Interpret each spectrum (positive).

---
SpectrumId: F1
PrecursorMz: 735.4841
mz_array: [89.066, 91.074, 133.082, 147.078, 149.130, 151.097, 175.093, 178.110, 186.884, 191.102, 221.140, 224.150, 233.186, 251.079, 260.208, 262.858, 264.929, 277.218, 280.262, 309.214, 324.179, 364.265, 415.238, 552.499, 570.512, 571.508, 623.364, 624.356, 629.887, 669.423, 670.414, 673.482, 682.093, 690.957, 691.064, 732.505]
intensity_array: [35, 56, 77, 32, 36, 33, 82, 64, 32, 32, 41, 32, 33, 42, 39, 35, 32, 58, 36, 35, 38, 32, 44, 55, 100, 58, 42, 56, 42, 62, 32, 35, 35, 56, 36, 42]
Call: Ion formula probably C38H71O13+. This scan alone may not settle the call. Some main peaks are unassigned, so the spectrum may be mixed. Retention time: 675 s.

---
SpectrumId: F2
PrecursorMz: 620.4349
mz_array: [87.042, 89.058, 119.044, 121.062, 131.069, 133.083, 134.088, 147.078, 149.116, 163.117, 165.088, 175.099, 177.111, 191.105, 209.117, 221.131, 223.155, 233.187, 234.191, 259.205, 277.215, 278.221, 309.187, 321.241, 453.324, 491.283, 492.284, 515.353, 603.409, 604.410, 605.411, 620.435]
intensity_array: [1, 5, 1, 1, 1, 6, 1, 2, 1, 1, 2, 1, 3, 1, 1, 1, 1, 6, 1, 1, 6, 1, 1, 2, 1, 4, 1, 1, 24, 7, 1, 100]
ann: [null, "C4H9O2+", null, null, "C6H11O3+", null, null, null, null, null, null, null, "C8H17O4+", null, null, "C17H17+", null, null, null, "C18H27O+", "C18H29O2+", null, null, "C20H33O3+", null, "C24H43O10+ loss of C8H19N", null, "C28H51O8+ loss of C4H11NO2", "C32H59O10+ loss of NH3", null, null, "C32H62NO10+ (precursor)"]
Call: Tentatively Igepal CA, CC(C)(C)CC(C)(C)c1ccc(OCCOCCOCCOCCOCCOCCOCCOCCOCCO)cc1 (C32H58O10, [M+NH4]+). Class: Benzene and substituted derivatives. Estimated probability 0.59. Retention time: 675 s.
Ranked candidates for C32H58O10 [M+NH4]+: Igepal CA, CC(C)(C)CC(C)(C)c1ccc(OCCOCCOCCOCCOCCOCCOCCOCCOCCO)cc1 (59%); CCCCCCCCc1ccc(OCCOCCOCCOCCOCCOCCOCCOCCOCCO)cc1 (13%); other (28%)

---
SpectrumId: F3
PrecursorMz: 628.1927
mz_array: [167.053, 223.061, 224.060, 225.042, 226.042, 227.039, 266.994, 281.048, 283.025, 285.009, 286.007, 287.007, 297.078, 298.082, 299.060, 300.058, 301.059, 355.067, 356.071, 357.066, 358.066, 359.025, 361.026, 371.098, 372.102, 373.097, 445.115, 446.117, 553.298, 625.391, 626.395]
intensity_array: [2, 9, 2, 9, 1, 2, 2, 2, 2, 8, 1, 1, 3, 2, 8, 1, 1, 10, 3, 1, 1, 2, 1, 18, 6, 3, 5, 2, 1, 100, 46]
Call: Likely siloxane background ion. This scan alone may not settle the call. Estimated probability 0.93. Retention time: 675 s.

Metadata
Organism or sample type: Citrus sinensis
Instrument: maXis 4G
Extract: ethanol (100%)
Material: leaf
Dataset: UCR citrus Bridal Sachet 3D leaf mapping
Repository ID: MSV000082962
